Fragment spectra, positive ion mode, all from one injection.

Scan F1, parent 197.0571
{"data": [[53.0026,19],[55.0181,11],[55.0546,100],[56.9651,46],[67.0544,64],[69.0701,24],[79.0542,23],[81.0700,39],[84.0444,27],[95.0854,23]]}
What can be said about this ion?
Tentative composition C8H14KO3+. This ion alone may not settle the call. Retention time: 5.1 min.

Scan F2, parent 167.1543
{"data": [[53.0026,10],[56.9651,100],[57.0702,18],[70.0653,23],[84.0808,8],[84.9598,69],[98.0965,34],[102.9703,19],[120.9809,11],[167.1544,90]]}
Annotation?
Tentative composition C10H19N2+. The call may need more than this one scan. Some main peaks are unassigned, so the spectrum may be mixed. Retention time: 5.1 min.

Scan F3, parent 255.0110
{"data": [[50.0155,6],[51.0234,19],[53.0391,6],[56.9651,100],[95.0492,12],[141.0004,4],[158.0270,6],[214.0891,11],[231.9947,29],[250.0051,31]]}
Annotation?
By mass alone: 53.0391 C4H5+, 51.0234 C4H3+. No formula scored well. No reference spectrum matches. Retention time: 5.1 min.

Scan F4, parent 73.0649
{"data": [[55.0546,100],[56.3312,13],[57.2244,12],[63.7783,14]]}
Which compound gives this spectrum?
Losses from the precursor: H2O to 55.0546. C4H9O+; most likely C4H8O as [M+H]+. No structure assigned. This scan alone may not settle the call. Retention time: 5.1 min.
Candidates for C4H8O [M+H]+, with the chance of each: 2-methylpropanal, CC(C)C=O: 32% | Butanone, CCC(C)=O: 15% | Butanal, CCCC=O: 10% | other: 43%

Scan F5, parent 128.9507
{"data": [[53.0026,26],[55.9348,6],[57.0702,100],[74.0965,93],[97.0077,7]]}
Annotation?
Reads as iron adduct ion (FeC2H3NO2+). This scan alone may not settle the call. Retention time: 5.1 min.

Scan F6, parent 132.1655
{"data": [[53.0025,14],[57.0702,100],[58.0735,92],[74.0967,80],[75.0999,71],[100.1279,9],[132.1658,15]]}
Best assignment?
No formula scored well. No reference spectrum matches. Retention time: 5.1 min.

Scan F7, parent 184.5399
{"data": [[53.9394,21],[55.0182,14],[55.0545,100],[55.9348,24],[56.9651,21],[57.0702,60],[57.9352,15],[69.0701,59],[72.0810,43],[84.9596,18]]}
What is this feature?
No formula scored well. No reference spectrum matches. Retention time: 5.1 min.

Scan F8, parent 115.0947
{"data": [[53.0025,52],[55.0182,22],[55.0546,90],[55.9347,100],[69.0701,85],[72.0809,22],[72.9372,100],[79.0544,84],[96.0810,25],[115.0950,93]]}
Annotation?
The ion is C6H12NO+. What was isolated is the M+1 isotope of that ion. Retention time: 5.2 min.

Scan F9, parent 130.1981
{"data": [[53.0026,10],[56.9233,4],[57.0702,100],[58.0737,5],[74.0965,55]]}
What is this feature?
No formula scored well. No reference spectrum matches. Retention time: 5.1 min.

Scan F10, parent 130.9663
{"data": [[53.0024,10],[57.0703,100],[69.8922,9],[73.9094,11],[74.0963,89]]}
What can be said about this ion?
Reads as inorganic or metal-containing ion. This scan alone may not settle the call. Retention time: 5.1 min.

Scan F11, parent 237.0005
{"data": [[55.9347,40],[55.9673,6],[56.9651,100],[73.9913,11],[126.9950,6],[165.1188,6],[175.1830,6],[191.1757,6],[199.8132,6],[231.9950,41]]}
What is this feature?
Reads as inorganic or metal-containing ion. Retention time: 5.1 min.

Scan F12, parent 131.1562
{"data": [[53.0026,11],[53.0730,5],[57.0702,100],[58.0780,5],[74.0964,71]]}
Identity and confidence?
By mass alone: 74.0964 C4H12N+, 57.0702 C4H9+. No formula scored well. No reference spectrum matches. Retention time: 5.1 min.

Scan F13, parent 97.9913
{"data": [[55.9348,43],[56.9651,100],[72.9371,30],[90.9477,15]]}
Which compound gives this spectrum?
Reads as inorganic or metal-containing ion. Retention time: 5.1 min.

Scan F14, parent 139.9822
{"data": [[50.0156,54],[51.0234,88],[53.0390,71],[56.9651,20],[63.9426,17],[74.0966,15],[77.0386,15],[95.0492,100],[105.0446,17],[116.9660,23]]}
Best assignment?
No formula scored well. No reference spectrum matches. Retention time: 5.1 min.

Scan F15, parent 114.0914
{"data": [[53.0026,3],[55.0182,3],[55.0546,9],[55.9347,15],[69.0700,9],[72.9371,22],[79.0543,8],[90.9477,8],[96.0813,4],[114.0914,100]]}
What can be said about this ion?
Losses from the precursor: H2O to 96.0813, H2O + NH3 to 79.0543, CH3NO to 69.0700, C3H9N to 55.0182. Fragments: 69.0700 C5H9+, 55.0546 C4H7+. The ion is C6H12NO+. Retention time: 5.1 min.

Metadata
Sample origin: Homo sapiens
Acquired on: Q Exactive
Clinical group: first episode psychosis
Material: plasma
Dataset: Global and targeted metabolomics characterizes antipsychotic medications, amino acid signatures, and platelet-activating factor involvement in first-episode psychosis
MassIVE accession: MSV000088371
